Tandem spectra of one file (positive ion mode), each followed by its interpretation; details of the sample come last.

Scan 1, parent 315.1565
81.0704 77 C6H9+
93.0705 63 C7H9+
95.0861 89 C7H11+
105.0703 79 C8H9+
107.0860 85 C8H11+
109.1017 82 C8H13+
119.0859 70 C9H11+ (C8H13NaO4 lost)
133.1012 73 C10H13+ (C7H11NaO4 lost)
145.1015 60 C11H13+ (C6H11NaO4 lost)
201.1268 68
227.1431 86 C16H19O+ (CH5NaO3 lost)
269.1900 203
297.1856 134
315.1570 999 precursor
Call: Best ion formula, uncertain: C17H24NaO4+. The call may need more than this one scan. Estimated probability 0.74. It comes off at 507 s.

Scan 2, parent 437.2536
85.0654 999 C5H9O+
107.0860 329 C8H11+
109.1016 528 C8H13+
135.1167 433 C10H15+
137.0961 370 C9H13O+
145.1014 300 C11H13+
147.1168 702 C11H15+
163.1118 435 C11H15O+
165.1275 916 C11H17O+
175.1121 319 C12H15O+
211.1479 378 C16H19+
239.1432 441 C17H19O+ (C7H18O6 lost)
281.1902 543
299.2005 766 C20H27O2+ (C4H10O5 lost)
Call: C24H37O7+; most likely C24H36O7 as [M+H]+. No structure assigned. Class: Prenol lipids. Estimated probability 0.74. It comes off at 578 s.

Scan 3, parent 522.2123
95.0498 23
107.0495 103 C7H7O+
135.0806 999 C9H11O+
161.0594 26
255.1015 45 C16H15O3+
393.1335 269 C23H21O6+ (C6H11NO2 lost)
Call: Best ion formula, uncertain: C29H32NO8+. Estimated probability 0.75. It comes off at 579 s.

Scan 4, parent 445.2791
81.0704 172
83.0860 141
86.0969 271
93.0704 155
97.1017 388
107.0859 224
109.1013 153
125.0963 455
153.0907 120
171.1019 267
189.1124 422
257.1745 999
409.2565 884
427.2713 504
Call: Low-mass fragments fit 171.1019 C9H15O3+, 125.0963 C8H13O+, 109.1013 C8H13+, 107.0859 C8H11+, 97.1017 C7H13+, 93.0704 C7H9+, 86.0969 C5H12N+, 83.0860 C6H11+, 81.0704 C6H9+. It comes off at 585 s.

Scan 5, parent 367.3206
79.0549 163 C6H7+
81.0705 496 C6H9+
83.0862 201 C6H11+
93.0704 235 C7H9+
95.0860 573 C7H11+
98.9846 200
107.0858 230 C8H11+
109.1015 429 C8H13+
121.1014 420
123.1169 166 C9H15+
135.1167 426 C10H15+
149.1328 195 C11H17+
331.2992 326
349.3101 999
Call: The ion is C23H43O3+. Estimated probability 0.97. It comes off at 675 s.

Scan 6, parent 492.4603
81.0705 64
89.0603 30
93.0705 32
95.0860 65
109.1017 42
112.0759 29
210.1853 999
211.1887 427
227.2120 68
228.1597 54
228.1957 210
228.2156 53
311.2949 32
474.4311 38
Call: The ion is C31H59N2O2+. The selected precursor is its M+1 isotope peak. Estimated probability 0.92. It comes off at 697 s.

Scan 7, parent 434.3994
81.0705 52 C6H9+
93.0704 73 C7H9+
95.0861 110 C7H11+
107.0860 93 C8H11+
109.1015 65 C8H13+
133.1012 21
135.1169 125 C10H15+
152.1433 66 C10H18N+
153.1275 27
154.1228 114 C9H16NO+
170.1540 999 C10H20NO+
172.1329 74 C9H18NO2+
172.1695 30
311.2944 119
Call: C28H52NO2+; most likely C28H51NO2 as [M+H]+. No structure assigned. Estimated probability 0.74. It comes off at 714 s.

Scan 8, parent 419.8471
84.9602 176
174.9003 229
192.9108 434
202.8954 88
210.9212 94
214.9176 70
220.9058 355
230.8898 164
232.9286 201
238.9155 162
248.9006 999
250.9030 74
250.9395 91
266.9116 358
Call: Reads as inorganic or metal-containing ion. Estimated probability 0.80. It comes off at 788 s.

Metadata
Source given for the study: environmental samples
MS platform: Q Exactive
Study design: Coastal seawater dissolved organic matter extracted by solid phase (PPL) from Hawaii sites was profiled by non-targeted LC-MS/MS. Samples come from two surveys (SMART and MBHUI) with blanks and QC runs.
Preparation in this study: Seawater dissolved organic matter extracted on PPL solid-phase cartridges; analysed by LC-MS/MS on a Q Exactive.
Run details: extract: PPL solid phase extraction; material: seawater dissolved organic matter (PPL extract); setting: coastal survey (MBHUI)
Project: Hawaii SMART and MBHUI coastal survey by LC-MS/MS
Keywords: DOM, Hawaii, Non-targeted LC-MS/MS
Accession: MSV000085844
